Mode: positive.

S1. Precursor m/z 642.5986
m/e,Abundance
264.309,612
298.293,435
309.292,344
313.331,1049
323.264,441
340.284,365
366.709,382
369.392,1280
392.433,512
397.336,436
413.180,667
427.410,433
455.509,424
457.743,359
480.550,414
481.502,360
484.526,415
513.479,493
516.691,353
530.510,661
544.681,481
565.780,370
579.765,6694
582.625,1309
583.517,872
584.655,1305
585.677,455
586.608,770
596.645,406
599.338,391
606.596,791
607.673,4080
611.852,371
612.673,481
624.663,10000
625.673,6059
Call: Tentative composition C39H80NO5+. This scan alone may not settle the call. RT = 3921 s

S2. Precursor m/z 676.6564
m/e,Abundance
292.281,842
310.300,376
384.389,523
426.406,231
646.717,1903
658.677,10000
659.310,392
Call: Reads as inorganic or metal-containing ion. RT = 3875 s

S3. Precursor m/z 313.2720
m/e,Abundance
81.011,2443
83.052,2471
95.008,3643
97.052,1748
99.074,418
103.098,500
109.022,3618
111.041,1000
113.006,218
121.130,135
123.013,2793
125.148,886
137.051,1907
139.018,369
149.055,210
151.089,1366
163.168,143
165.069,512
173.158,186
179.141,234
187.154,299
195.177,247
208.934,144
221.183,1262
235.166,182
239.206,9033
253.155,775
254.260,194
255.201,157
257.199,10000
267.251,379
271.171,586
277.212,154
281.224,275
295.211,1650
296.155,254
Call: Composition C19H37O3+; not identified further. This scan alone may not settle the call. Much of the strong signal is not assigned to this ion. RT = 3926 s

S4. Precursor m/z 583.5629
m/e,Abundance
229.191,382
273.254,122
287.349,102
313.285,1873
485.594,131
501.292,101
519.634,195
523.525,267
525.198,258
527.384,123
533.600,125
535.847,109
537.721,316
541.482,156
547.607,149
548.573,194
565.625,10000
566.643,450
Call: Tentative composition C37H75O4+. This scan alone may not settle the call. RT = 3919 s

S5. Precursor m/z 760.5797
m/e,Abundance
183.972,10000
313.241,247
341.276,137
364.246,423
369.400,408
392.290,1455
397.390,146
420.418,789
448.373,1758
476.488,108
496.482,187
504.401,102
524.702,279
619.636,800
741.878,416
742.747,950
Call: Tentative composition C42H83NO8P+. This scan alone may not settle the call. Much of the strong signal is not assigned to this ion. RT = 3925 s

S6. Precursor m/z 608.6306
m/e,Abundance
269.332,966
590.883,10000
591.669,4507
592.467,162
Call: Tentative composition C40H82NO2+. Much of the strong signal is not assigned to this ion. RT = 3936 s

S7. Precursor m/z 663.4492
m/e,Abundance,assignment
439.203,1282,C26H32O4P+
495.265,10000,C30H40O4P+
551.327,7520,C34H48O4P+
607.390,2174,C38H56O4P+
663.453,196,precursor
Call: [M+H]+ of C42H63O4P; probably Tris(2,4-di-tert-butylphenyl)phosphate, CC(C)(C)c1ccc(OP(=O)(Oc2ccc(C(C)(C)C)cc2C(C)(C)C)Oc2ccc(C(C)(C)C)cc2C(C)(C)C)c(C(C)(C)C)c1 or a near isomer. RT = 3876 s.
Possible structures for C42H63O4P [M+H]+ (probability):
Tris(2,4-di-tert-butylphenyl)phosphate, CC(C)(C)c1ccc(OP(=O)(Oc2ccc(C(C)(C)C)cc2C(C)(C)C)Oc2ccc(C(C)(C)C)cc2C(C)(C)C)c(C(C)(C)C)c1 0.40
tris(3,5-ditert-butylphenyl) phosphate, CC(C)(C)c1cc(OP(=O)(Oc2cc(C(C)(C)C)cc(C(C)(C)C)c2)Oc2cc(C(C)(C)C)cc(C(C)(C)C)c2)cc(C(C)(C)C)c1 0.04
none of these 0.56

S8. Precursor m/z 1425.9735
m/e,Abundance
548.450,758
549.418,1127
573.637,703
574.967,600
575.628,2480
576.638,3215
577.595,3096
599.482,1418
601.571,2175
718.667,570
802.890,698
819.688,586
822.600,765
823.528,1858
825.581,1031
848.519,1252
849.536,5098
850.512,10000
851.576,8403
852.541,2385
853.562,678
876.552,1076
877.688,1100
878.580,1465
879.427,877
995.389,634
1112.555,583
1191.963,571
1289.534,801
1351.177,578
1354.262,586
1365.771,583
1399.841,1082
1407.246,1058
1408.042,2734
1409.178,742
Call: Tentative composition C77H144NaO17P2+. This scan alone may not settle the call. Much of the strong signal is not assigned to this ion. RT = 3929 s

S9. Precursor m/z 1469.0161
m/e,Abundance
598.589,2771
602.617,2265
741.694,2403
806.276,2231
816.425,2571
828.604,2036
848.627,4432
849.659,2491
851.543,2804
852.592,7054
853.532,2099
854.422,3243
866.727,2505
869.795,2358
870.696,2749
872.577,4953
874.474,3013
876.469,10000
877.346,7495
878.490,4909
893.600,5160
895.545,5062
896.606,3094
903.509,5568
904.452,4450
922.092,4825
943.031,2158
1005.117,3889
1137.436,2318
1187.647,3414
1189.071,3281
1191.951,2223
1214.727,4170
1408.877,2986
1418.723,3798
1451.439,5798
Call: Tentative composition C81H148NO17P2+. This scan alone may not settle the call. Much of the strong signal is not assigned to this ion. RT = 3924 s

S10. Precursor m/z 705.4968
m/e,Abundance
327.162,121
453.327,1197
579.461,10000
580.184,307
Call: Tentative composition C45H70O4P+. This scan alone may not settle the call. RT = 3895 s

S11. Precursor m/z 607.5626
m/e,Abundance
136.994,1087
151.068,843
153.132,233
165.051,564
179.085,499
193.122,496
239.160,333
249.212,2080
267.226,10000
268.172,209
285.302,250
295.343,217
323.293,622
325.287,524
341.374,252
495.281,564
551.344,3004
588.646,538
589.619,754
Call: Composition C39H75O4+; not identified further. This scan alone may not settle the call. RT = 3915 s

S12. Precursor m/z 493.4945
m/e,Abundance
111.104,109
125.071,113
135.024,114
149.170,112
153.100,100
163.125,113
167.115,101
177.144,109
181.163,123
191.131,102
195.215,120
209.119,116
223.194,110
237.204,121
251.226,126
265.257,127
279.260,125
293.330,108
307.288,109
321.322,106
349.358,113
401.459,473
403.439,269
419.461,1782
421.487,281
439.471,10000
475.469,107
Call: Composition C33H65O2+; not identified further. Another ion of the same compound would help confirm this. Much of the strong signal is not assigned to this ion. RT = 3896 s

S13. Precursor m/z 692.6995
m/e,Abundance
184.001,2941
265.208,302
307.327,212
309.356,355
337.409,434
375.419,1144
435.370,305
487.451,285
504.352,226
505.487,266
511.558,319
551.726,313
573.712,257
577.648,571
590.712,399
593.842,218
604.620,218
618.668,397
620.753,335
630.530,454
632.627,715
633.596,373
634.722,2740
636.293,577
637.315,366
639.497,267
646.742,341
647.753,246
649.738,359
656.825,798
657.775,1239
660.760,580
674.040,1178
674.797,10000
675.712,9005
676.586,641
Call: Reads as inorganic or metal-containing ion. RT = 3940 s

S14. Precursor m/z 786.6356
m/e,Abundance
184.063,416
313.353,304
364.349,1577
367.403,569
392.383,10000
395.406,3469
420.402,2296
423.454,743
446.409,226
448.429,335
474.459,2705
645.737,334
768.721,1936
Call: Tentative composition C45H89NO7P+. This scan alone may not settle the call. Much of the strong signal is not assigned to this ion. RT = 3894 s

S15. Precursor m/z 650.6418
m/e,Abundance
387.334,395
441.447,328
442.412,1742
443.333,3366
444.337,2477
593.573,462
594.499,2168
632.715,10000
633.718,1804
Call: Composition C42H84NO3+; not identified further. This scan alone may not settle the call. RT = 3939 s

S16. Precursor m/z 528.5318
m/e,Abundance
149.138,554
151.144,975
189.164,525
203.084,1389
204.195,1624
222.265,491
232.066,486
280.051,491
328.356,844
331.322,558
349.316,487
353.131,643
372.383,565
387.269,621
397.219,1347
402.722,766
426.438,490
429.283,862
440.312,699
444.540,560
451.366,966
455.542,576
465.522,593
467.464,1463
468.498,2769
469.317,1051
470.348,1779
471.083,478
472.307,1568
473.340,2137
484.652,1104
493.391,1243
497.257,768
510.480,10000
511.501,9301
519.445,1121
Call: Tentative composition C33H70NO3+. RT = 3904 s

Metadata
Organism or sample type: Homo sapiens
Mass spectrometer: LTQ Orbitrap Velos
Study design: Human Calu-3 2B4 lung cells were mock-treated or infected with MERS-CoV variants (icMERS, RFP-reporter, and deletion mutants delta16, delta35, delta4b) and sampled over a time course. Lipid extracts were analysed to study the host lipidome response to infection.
Method: lipidomics, positive mode
Time: 12 hours
Treatment: mock infection
Material: Calu-3 2B4 cells
Project: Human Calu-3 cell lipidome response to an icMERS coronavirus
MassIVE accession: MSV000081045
